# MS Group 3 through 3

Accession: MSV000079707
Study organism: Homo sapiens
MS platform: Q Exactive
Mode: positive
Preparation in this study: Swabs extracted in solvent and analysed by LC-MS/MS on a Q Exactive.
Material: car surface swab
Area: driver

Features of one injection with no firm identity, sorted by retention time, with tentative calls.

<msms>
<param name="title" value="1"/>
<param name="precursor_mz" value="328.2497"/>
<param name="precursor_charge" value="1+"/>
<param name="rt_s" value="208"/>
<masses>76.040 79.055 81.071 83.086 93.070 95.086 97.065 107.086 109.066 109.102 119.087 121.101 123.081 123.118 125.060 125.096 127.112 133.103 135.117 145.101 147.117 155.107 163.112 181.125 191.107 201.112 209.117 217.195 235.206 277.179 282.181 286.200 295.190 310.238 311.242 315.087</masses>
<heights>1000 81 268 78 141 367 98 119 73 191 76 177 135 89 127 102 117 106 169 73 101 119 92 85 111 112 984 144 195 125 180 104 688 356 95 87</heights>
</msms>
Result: Probably FA 16:1;O amide of glycine, C18H33NO4, as [M+H]+.
Peak assignments: 310.238 = C18H32NO3+ (loss of H2O); 235.206 = C16H27O+ (loss of C2H7NO3); 217.195 = C16H25+ (loss of C2H9NO4); 201.112 = C10H17O4+ (loss of C8H17N); 163.112 = C11H15O+ (loss of C7H19NO3); 155.107 = C9H15O2+ (loss of C9H19NO2); 147.117 = C11H15+ (loss of C7H19NO4); 145.101 = C11H13+ (loss of C7H21NO4); 135.117 = C10H15+ (loss of C8H19NO4); 127.112 = C8H15O+; 125.096 = C8H13O+; 125.060 = C7H9O2+; 121.101 = C9H13+; 109.102 = C8H13+; 107.086 = C8H11+; 97.065 = C6H9O+; 95.086 = C7H11+; 93.070 = C7H9+; 83.086 = C6H11+; 81.071 = C6H9+; 79.055 = C6H7+; 76.040 = C2H6NO2+

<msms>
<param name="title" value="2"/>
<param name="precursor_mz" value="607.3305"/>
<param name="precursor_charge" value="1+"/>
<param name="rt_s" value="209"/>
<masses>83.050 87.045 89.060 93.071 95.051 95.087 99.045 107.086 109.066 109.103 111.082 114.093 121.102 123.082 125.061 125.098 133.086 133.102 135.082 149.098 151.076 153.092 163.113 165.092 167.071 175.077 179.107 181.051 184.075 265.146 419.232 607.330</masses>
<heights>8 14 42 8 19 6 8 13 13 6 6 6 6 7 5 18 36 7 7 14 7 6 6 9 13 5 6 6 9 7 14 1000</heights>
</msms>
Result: Ion C27H52NaO13+, likely [M+Na]+ of C27H52O13; structure open. This ion alone may not settle the call.
Peak assignments: 607.330 = precursor; 179.107 = C11H15O2+; 167.071 = C9H11O3+; 165.092 = C10H13O2+; 163.113 = C11H15O+; 151.076 = C9H11O2+; 135.082 = C9H11O+; 133.102 = C10H13+; 133.086 = C6H13O3+; 111.082 = C7H11O+; 109.066 = C7H9O+; 107.086 = C8H11+; 89.060 = C4H9O2+; 83.050 = C5H7O+

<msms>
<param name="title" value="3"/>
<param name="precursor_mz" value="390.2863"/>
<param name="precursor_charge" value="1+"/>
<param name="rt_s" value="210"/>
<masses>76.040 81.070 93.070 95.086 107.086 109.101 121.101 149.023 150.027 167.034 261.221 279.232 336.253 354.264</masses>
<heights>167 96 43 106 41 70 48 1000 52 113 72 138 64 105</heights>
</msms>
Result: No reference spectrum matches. No confident formula. By mass alone: 109.101 C8H13+, 95.086 C7H11+, 81.070 C6H9+, 76.040 C2H6NO2+.

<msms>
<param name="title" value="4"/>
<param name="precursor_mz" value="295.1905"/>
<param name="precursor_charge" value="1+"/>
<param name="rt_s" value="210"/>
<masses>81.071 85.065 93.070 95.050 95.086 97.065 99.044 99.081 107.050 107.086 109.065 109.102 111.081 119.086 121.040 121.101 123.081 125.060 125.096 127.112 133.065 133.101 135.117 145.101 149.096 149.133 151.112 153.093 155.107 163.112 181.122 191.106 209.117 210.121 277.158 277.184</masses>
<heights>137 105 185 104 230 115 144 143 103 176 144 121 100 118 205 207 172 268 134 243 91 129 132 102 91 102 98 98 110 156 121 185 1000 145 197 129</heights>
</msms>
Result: Ion C17H27O4+, likely [M+H]+ of C17H26O4; structure open.
Peak assignments: 209.117 = C12H17O3+ (loss of C5H10O); 191.106 = C12H15O2+ (loss of C5H12O2); 181.122 = C11H17O2+ (loss of C6H10O2); 163.112 = C11H15O+ (loss of C6H12O3); 155.107 = C9H15O2+ (loss of C8H12O2); 151.112 = C10H15O+ (loss of C7H12O3); 149.133 = C11H17+ (loss of C6H10O4); 149.096 = C10H13O+ (loss of C7H14O3); 145.101 = C11H13+ (loss of C6H14O4); 135.117 = C10H15+ (loss of C7H12O4); 133.101 = C10H13+ (loss of C7H14O4); 133.065 = C9H9O+ (loss of C8H18O3); 127.112 = C8H15O+ (loss of C9H12O3); 125.096 = C8H13O+ (loss of C9H14O3); 125.060 = C7H9O2+ (loss of C10H18O2); 121.101 = C9H13+ (loss of C8H14O4); 119.086 = C9H11+ (loss of C8H16O4); 111.081 = C7H11O+ (loss of C10H16O3); 109.102 = C8H13+ (loss of C9H14O4); 109.065 = C7H9O+ (loss of C10H18O3); 107.086 = C8H11+ (loss of C9H16O4); 107.050 = C7H7O+ (loss of C10H20O3); 99.081 = C6H11O+ (loss of C11H16O3); 99.044 = C5H7O2+ (loss of C12H20O2); 97.065 = C6H9O+ (loss of C11H18O3); 95.086 = C7H11+; 95.050 = C6H7O+; 93.070 = C7H9+; 85.065 = C5H9O+; 81.071 = C6H9+

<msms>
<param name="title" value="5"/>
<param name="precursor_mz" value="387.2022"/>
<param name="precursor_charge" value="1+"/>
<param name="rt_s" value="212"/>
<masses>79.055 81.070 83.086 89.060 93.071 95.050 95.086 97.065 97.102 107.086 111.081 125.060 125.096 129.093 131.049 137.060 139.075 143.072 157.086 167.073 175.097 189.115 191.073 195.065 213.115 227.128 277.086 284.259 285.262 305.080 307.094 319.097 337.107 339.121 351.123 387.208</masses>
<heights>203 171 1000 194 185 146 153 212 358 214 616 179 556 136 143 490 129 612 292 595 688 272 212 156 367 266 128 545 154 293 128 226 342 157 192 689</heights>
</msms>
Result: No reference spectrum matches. Formula candidates: C20H27N4O4+ (75% of fragment height). By mass alone: 157.086 C8H13O3+, 125.096 C8H13O+, 125.060 C7H9O2+, 111.081 C7H11O+, 107.086 C8H11+, 97.102 C7H13+, 97.065 C6H9O+, 95.086 C7H11+, 95.050 C6H7O+, 89.060 C4H9O2+, 83.086 C6H11+, 81.070 C6H9+, 79.055 C6H7+. Commonly read as 89.060 (polyethylene glycol unit), though other structures fit.

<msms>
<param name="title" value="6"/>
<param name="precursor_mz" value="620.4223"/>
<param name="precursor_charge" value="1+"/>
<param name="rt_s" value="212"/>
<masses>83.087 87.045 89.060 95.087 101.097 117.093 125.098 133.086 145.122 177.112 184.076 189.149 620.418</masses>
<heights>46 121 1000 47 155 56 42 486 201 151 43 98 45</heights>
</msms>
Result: Ion C28H62NO13+, likely [M+NH4]+ of C28H58O13; structure open. Class: Organooxygen compounds. This scan alone may not settle the call.
Ranked candidates for C28H58O13 [M+NH4]+: CCCCOCCOCCOCCOCCOCCOCCOCCOCCOCCOCCOCCOCCO: 43%; CCC(C)OCCOCCOCCOCCOCCOCCOCCOCCOCCOCCOCCOCCO: 4%; not listed: 53%
Peak assignments: 620.418 = precursor; 189.149 = C10H21O3+; 184.076 = C12H10NO+; 177.112 = C8H17O4+; 145.122 = C8H17O2+; 133.086 = C6H13O3+; 101.097 = C6H13O+; 89.060 = C4H9O2+; 87.045 = C4H7O2+

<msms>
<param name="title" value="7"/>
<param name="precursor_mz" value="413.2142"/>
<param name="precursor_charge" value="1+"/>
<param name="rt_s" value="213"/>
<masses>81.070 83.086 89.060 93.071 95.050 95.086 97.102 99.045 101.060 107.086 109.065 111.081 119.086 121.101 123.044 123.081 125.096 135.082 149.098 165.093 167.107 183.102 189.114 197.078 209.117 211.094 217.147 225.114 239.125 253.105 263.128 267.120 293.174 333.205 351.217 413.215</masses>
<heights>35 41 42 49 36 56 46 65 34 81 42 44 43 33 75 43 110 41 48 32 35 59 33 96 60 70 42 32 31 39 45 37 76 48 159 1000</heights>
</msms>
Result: Ion C19H34NaO8+, likely [M+Na]+ of C19H34O8; structure open. This scan alone may not settle the call.
Peak assignments: 413.215 = precursor; 333.205 = C18H30NaO4+ (loss of CH4O4); 293.174 = C17H25O4+ (loss of C2H9NaO4); 267.120 = C12H20NaO5+ (loss of C7H14O3); 253.105 = C11H18NaO5+ (loss of C8H16O3); 239.125 = C11H20NaO4+ (loss of C8H14O4); 211.094 = C9H16NaO4+; 209.117 = C12H17O3+; 197.078 = C8H14NaO4+; 183.102 = C10H15O3+; 167.107 = C10H15O2+; 125.096 = C8H13O+; 123.044 = C7H7O2+; 121.101 = C9H13+; 119.086 = C9H11+; 111.081 = C7H11O+; 109.065 = C7H9O+; 107.086 = C8H11+; 101.060 = C5H9O2+; 99.045 = C5H7O2+; 97.102 = C7H13+; 95.086 = C7H11+; 95.050 = C6H7O+; 89.060 = C4H9O2+; 83.086 = C6H11+; 81.070 = C6H9+

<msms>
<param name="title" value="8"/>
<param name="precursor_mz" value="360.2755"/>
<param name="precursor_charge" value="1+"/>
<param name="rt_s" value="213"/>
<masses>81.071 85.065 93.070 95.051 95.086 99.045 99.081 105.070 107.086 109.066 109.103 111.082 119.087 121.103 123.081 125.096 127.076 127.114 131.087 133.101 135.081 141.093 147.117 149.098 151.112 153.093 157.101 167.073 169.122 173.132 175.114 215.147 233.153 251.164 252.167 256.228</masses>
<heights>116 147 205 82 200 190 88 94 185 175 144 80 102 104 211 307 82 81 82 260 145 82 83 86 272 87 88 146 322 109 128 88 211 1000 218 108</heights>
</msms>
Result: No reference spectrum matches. Formula candidates: C19H38NO5+ (67% of fragment height). By mass alone: 157.101 C12H13+, 151.112 C10H15O+, 147.117 C11H15+, 135.081 C9H11O+, 133.101 C10H13+, 127.076 C7H11O2+, 125.096 C8H13O+, 107.086 C8H11+, 105.070 C8H9+, 99.081 C6H11O+, 99.045 C5H7O2+, 95.086 C7H11+, 93.070 C7H9+, 85.065 C5H9O+, 81.071 C6H9+.

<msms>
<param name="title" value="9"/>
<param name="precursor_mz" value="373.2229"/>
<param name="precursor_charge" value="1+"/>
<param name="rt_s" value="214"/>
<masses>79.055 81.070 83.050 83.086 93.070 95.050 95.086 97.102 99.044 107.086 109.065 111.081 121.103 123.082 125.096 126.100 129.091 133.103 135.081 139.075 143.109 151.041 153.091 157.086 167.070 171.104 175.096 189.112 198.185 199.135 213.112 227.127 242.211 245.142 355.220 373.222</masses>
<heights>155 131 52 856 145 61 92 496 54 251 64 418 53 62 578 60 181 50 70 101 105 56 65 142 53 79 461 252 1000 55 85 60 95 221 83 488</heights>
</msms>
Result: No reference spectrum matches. No confident formula. By mass alone: 157.086 C8H13O3+, 135.081 C9H11O+, 129.091 C7H13O2+, 125.096 C8H13O+, 111.081 C7H11O+, 109.065 C7H9O+, 107.086 C8H11+, 99.044 C5H7O2+, 97.102 C7H13+, 95.086 C7H11+, 95.050 C6H7O+, 93.070 C7H9+, 83.086 C6H11+, 83.050 C5H7O+, 81.070 C6H9+, 79.055 C6H7+.

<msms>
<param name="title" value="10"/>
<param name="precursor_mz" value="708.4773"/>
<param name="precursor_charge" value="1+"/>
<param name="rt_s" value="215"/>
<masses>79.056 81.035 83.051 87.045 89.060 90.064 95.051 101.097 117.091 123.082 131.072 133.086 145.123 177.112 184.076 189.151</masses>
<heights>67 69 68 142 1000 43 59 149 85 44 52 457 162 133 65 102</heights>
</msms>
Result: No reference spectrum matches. No confident formula. By mass alone: 145.123 C8H17O2+, 133.086 C6H13O3+, 117.091 C6H13O2+, 101.097 C6H13O+, 89.060 C4H9O2+, 87.045 C4H7O2+. Commonly read as 133.086 (polyethylene glycol unit), 89.060 (polyethylene glycol unit), though other structures fit.

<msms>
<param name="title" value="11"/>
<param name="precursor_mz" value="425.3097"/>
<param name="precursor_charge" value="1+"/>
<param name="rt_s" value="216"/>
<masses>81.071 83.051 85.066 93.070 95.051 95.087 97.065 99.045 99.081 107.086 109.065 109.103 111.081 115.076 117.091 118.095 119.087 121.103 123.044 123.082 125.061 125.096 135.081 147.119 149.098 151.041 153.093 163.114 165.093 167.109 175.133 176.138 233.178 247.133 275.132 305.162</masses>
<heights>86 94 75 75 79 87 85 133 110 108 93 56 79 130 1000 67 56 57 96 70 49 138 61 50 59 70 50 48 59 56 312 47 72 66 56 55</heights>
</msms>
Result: [M+H]+ of C21H44O8; probably PPG (7), CC(O)COC(C)COC(C)COC(C)COC(C)COC(C)COC(C)CO or a near isomer. Class: Organooxygen compounds.
Ranked candidates for C21H44O8 [M+H]+: PPG (7), CC(O)COC(C)COC(C)COC(C)COC(C)COC(C)COC(C)CO: 34%; OCCCOCCCOCCCOCCCOCCCOCCCOCCCO: 5%; CC(O)COCC(C)OCC(C)OCC(C)OCC(C)OCC(C)OCC(C)O: 4%; not listed: 57%
Peak assignments: 175.133 = C9H19O3+; 135.081 = C9H11O+; 125.096 = C8H13O+; 123.044 = C7H7O2+; 117.091 = C6H13O2+; 115.076 = C6H11O2+; 111.081 = C7H11O+; 109.065 = C7H9O+; 107.086 = C8H11+; 99.081 = C6H11O+; 99.045 = C5H7O2+; 97.065 = C6H9O+; 93.070 = C7H9+

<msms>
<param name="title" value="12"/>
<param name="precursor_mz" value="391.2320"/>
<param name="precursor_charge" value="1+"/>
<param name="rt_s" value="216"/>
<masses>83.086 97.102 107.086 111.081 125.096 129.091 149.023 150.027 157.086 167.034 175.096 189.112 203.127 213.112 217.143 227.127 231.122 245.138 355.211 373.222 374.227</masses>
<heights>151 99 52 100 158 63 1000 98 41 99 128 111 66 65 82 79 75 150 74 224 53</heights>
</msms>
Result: Best ion formula, uncertain: C19H35O8+.
Peak assignments: 373.222 = C19H33O7+ (loss of H2O); 355.211 = C19H31O6+ (loss of 2 H2O); 245.138 = C12H21O5+ (loss of C7H14O3); 231.122 = C11H19O5+ (loss of C8H16O3); 227.127 = C12H19O4+ (loss of C7H16O4); 217.143 = C11H21O4+ (loss of C8H14O4); 213.112 = C11H17O4+ (loss of C8H18O4); 203.127 = C10H19O4+ (loss of C9H16O4); 189.112 = C9H17O4+; 175.096 = C8H15O4+; 167.034 = C8H7O4+; 157.086 = C8H13O3+; 149.023 = C8H5O3+; 129.091 = C7H13O2+; 125.096 = C8H13O+; 111.081 = C7H11O+; 107.086 = C8H11+; 97.102 = C7H13+; 83.086 = C6H11+

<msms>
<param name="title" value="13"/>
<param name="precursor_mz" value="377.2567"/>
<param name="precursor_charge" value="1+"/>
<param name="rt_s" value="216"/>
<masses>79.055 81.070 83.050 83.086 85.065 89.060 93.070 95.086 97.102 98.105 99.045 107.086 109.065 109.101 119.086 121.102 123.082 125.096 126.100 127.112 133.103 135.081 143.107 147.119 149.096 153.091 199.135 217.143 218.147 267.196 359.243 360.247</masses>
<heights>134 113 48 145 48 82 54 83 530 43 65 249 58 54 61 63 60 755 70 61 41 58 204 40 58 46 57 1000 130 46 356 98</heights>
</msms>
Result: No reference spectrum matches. Formula candidates: C18H38N2O4P+ (78% of fragment height). By mass alone: 149.096 C10H13O+, 143.107 C8H15O2+, 135.081 C9H11O+, 127.112 C8H15O+, 125.096 C8H13O+, 121.102 C9H13+, 119.086 C9H11+, 109.101 C8H13+, 109.065 C7H9O+, 107.086 C8H11+, 99.045 C5H7O2+, 97.102 C7H13+, 95.086 C7H11+, 93.070 C7H9+, 89.060 C4H9O2+, 83.086 C6H11+, 81.070 C6H9+, 79.055 C6H7+.

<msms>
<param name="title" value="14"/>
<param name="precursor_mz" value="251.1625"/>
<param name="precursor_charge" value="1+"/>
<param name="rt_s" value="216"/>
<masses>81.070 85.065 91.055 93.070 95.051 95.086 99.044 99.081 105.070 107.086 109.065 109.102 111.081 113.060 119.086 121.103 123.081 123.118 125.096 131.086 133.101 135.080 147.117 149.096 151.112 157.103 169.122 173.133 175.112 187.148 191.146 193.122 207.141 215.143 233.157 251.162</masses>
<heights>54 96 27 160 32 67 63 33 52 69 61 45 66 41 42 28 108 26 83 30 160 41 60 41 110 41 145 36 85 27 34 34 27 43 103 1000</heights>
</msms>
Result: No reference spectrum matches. No confident formula. By mass alone: 173.133 C13H17+, 147.117 C11H15+, 135.080 C9H11O+, 133.101 C10H13+, 131.086 C10H11+, 125.096 C8H13O+, 119.086 C9H11+, 113.060 C6H9O2+, 111.081 C7H11O+, 109.102 C8H13+, 109.065 C7H9O+, 99.081 C6H11O+, 99.044 C5H7O2+, 95.086 C7H11+, 85.065 C5H9O+, 81.070 C6H9+.

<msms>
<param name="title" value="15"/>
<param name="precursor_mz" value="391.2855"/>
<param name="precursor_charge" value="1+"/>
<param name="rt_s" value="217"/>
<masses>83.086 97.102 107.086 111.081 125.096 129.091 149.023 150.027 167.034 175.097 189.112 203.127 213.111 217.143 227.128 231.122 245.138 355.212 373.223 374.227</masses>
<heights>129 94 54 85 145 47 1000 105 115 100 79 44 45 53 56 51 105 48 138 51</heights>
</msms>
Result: Best ion formula, uncertain: C24H39O4+. Class: Benzene and substituted derivatives.
Peak assignments: 227.128 = C12H19O4+ (loss of C12H20); 203.127 = C10H19O4+ (loss of C14H20); 189.112 = C9H17O4+; 175.097 = C8H15O4+; 167.034 = C8H7O4+; 149.023 = C8H5O3+; 129.091 = C7H13O2+; 125.096 = C8H13O+; 111.081 = C7H11O+; 107.086 = C8H11+; 97.102 = C7H13+; 83.086 = C6H11+

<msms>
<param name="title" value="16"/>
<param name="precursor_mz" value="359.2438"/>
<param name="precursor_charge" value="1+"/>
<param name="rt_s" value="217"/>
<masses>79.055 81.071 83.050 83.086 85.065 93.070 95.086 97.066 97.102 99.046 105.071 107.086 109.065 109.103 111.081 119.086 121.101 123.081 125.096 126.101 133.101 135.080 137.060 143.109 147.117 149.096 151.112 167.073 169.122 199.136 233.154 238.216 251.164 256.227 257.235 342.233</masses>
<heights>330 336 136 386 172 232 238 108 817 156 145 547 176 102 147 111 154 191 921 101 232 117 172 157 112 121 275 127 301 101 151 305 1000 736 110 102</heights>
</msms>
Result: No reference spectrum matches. Formula candidates: C20H31N4O2+ (93% of fragment height); C19H35O6+ (73% of fragment height). By mass alone: 151.112 C10H15O+, 149.096 C10H13O+, 147.117 C11H15+, 135.080 C9H11O+, 133.101 C10H13+, 125.096 C8H13O+, 121.101 C9H13+, 119.086 C9H11+, 111.081 C7H11O+, 109.065 C7H9O+, 107.086 C8H11+, 97.102 C7H13+, 97.066 C6H9O+, 95.086 C7H11+, 93.070 C7H9+, 85.065 C5H9O+, 83.086 C6H11+, 83.050 C5H7O+, 81.071 C6H9+, 79.055 C6H7+.
